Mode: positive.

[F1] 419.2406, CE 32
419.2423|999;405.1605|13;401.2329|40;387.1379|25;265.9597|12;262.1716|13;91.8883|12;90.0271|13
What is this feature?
Ion formula C22H36NaO6+; adduct and structure open. A better scan would help confirm this. RT 11.3 min.

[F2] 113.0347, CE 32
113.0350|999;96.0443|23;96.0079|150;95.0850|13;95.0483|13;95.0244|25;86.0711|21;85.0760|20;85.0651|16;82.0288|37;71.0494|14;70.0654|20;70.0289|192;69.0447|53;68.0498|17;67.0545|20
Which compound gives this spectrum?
[M+H]+ of C4H4N2O2; best candidate, uncertain: Uracil, O=c1cc[nH]c(=O)[nH]1. (p = 0.64) The spectrum may be mixed. RT 11.2 min.
Possible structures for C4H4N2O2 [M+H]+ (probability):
0.64 Uracil, O=c1cc[nH]c(=O)[nH]1
0.36 something else
Assigned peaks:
m/z 69.0447 C3H5N2+
m/z 70.0289 C3H4NO+
m/z 95.0244 C4H3N2O+
m/z 96.0079 C4H2NO2+
m/z 113.0350 precursor

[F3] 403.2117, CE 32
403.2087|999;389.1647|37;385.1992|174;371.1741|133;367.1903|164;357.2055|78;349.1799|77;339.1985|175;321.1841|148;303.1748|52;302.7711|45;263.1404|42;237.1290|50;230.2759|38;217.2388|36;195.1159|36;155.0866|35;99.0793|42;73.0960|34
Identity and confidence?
Neutral losses: 2 H2O to 367.1903, CH2O2 to 357.2055, 3 H2O to 349.1799. No formula scored well. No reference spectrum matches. RT 11.2 min.

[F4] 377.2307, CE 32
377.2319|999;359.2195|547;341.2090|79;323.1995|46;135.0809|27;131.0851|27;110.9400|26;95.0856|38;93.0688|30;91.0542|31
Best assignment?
C20H34NaO5+; most likely C20H34O5 as [M+Na]+. No structure assigned. (p = 0.74). RT 11.2 min.
Possible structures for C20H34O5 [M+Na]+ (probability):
0.10 alprostadil, CCCCCC(O)C=CC1C(O)CC(=O)C1CCCCCCC(=O)O
0.90 something else
Assigned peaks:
m/z 91.0542 C7H7+
m/z 95.0856 C7H11+
m/z 131.0851 C10H11+
m/z 135.0809 C9H11O+
m/z 359.2195 C20H32NaO4+
m/z 377.2319 precursor

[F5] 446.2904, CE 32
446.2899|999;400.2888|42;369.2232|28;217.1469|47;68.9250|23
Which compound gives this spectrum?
Tentative composition C26H40NO5+. RT 11.2 min.

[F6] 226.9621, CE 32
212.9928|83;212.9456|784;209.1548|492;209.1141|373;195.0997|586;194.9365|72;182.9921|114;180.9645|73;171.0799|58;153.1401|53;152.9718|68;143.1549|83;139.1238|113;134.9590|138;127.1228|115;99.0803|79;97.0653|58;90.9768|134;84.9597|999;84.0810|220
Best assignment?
No formula scored well. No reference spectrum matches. The spectrum may be mixed. RT 11.2 min.

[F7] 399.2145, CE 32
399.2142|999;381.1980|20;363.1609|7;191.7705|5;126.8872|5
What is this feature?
Ion formula C22H32NaO5+; adduct and structure open. Another ion of the same compound would help confirm this. RT 11.2 min.

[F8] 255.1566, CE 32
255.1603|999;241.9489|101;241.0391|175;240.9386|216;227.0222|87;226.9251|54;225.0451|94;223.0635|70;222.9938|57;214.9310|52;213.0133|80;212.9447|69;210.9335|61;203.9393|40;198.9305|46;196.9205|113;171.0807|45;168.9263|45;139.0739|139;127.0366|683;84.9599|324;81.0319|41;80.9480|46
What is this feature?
Tentative composition C18H21O+. The selected precursor is its M+2 isotope peak. RT 11.2 min.

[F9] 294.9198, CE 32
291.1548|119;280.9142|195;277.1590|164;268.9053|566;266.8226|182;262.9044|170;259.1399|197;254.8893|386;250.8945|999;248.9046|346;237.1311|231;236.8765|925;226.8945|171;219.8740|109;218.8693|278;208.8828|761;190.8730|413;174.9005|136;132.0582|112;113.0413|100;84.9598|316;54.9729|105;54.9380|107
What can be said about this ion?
Reads as inorganic or metal-containing ion. (p = 0.80) The spectrum may be mixed. RT 11.2 min.

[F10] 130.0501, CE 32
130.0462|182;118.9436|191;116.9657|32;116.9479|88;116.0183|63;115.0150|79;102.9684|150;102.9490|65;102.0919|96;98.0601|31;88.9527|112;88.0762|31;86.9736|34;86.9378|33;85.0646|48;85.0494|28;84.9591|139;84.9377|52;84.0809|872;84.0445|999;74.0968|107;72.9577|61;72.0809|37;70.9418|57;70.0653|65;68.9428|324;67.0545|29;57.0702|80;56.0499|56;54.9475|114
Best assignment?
Ion formula C5H8NO3+; adduct and structure open. The spectrum may be mixed. RT 11.2 min.

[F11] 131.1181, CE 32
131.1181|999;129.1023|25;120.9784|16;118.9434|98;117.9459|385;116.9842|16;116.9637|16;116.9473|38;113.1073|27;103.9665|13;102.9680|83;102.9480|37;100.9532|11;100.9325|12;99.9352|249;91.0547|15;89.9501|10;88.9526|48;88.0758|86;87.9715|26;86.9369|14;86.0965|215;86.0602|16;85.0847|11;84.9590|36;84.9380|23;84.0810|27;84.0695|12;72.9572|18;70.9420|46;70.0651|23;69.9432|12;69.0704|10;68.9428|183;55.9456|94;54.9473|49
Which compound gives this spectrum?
Reads as inorganic or metal-containing ion. (p = 0.80) The spectrum may be mixed. RT 11.3 min.

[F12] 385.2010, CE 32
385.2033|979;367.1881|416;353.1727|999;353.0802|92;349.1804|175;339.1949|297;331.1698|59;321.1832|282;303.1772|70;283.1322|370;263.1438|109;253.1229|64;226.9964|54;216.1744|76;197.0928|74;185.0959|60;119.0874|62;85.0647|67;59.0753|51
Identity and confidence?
Tentative composition C23H29O5+. May be an in-source fragment. RT 11.2 min.

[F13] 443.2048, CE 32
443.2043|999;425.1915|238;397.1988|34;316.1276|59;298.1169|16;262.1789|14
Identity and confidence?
Tentative composition C23H32NaO7+. RT 11.2 min.

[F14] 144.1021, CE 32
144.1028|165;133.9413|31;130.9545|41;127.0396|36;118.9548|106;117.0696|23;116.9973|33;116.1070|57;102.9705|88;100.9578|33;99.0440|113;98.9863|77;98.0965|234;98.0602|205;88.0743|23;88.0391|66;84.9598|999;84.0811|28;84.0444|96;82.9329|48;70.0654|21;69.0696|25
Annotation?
Ion formula C7H14NO2+; adduct and structure open. Some main peaks are unassigned, so the spectrum may be mixed. RT 11.2 min.

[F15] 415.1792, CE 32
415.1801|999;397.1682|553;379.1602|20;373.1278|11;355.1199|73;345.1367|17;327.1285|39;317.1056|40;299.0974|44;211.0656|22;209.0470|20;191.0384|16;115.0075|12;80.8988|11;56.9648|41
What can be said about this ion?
Reads as metal adduct ion. (p = 0.50). RT 11.3 min.

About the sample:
Sample origin: Homo sapiens
Acquired on: Thermo Q Exactive HF-X Orbitrap
Preparation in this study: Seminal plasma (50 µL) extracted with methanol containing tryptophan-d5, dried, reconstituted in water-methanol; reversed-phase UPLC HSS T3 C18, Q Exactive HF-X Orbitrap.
Material: seminal plasma
Clinical group: normal semen quality
Birth outcome: Not-live birth
Sample: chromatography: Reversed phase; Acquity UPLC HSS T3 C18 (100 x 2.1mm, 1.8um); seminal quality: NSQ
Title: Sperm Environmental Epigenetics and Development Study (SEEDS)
